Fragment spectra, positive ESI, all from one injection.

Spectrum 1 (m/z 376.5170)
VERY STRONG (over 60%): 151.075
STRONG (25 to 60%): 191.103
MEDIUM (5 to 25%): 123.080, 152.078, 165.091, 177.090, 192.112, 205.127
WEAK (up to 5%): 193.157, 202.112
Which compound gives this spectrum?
Fragments with one fitting formula: 165.091 C10H13O2+, 123.080 C8H11O+. Formula: undetermined. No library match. tR 405 s.

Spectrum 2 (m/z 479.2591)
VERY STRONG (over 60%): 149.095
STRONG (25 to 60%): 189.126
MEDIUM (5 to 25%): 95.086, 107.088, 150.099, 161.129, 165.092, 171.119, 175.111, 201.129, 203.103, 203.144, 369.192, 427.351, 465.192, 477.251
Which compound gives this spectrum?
Fragments with one fitting formula: 161.129 C7H17N2O2+, 95.086 C7H11+. Formula: undetermined. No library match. tR 345 s.

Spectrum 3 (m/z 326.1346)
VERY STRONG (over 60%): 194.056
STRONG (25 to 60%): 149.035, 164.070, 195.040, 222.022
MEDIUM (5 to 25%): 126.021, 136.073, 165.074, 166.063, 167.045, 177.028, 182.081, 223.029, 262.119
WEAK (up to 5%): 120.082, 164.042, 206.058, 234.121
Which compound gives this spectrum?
Precursor loses CH2O2 + H2O to 262.119. Ranked ion formulas (unconfirmed): C14H20N3O6+ (78% of fragment height). The first would be C14H19N3O6 as [M+H]+. Under C14H20N3O6+: main product ions: 262.119 C13H16N3O3+, 195.040 C8H7N2O4+, 194.056 C8H8N3O3+, 182.081 C9H12NO3+, 177.028 C8H5N2O3+, 167.045 C7H7N2O3+, 164.070 C9H10NO2+, 149.035 C7H5N2O2+. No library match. tR 207 s.

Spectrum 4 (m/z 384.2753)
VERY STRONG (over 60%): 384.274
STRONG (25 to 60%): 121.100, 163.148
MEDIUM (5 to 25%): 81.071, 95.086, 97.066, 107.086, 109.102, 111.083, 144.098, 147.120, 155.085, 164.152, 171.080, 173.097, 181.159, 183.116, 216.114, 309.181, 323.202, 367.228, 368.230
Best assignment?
Fragments with one fitting formula: 163.148 C12H19+, 155.085 C12H11+, 107.086 C8H11+. Formula: undetermined. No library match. tR 306 s.

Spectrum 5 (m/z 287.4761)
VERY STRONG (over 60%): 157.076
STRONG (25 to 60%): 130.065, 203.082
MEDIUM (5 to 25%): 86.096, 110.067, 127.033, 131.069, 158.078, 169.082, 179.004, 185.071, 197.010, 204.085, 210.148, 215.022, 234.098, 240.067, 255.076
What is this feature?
Fragments with one fitting formula: 86.096 C5H12N+. Formula: undetermined. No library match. tR 192 s.

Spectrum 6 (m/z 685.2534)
VERY STRONG (over 60%): 462.201 [C26H28N3O5+], 463.207, 464.215, 561.176, 587.287 [C33H39N4O6+ loss of H2O4S]
STRONG (25 to 60%): 560.168 [C26H30N3O9S+ loss of C7H11NO], 562.180, 588.286, 685.252 [C33H41N4O10S+ (precursor)]
MEDIUM (5 to 25%): 187.106, 343.163 [C11H27N4O6S+], 344.172, 390.177, 418.212 [C25H28N3O3+], 419.217, 420.221, 465.216, 469.249, 563.180, 589.289, 591.324, 622.029
Annotation?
Likely formula C33H40N4O10S ([M+H]+, ion C33H41N4O10S+). Likely class: Tetrapyrroles and derivatives. tR 216 s.

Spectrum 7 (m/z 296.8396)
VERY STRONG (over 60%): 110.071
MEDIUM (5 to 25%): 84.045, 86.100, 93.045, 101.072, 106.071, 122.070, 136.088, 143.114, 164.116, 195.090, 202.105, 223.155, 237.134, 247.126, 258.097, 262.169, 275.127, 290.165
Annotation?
Fragments with one fitting formula: 93.045 C5H5N2+. Formula: undetermined. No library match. tR 179 s.

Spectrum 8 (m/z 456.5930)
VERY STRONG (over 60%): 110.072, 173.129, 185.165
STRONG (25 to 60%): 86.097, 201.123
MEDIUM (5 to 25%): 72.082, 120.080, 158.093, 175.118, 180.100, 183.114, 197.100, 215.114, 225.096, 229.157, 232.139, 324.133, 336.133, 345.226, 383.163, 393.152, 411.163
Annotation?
Fragments with one fitting formula: 173.129 C8H17N2O2+, 120.080 C8H10N+. Formula: undetermined. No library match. tR 198 s.

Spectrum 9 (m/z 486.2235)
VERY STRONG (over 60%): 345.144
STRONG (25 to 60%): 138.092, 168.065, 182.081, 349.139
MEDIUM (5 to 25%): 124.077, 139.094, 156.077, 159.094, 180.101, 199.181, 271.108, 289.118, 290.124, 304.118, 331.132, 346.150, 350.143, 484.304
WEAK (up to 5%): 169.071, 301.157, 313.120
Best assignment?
Fragments with one fitting formula: 168.065 C8H10NO3+, 156.077 C6H10N3O2+, 138.092 C8H12NO+. Formula: undetermined. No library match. tR 234 s.

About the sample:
Source: Mus musculus
Acquired on: impact
Preparation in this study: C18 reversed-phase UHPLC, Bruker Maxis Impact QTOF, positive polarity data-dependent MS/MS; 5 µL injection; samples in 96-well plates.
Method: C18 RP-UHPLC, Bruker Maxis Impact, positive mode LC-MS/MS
Keywords: GNPS, Metabolomics, mus musculus
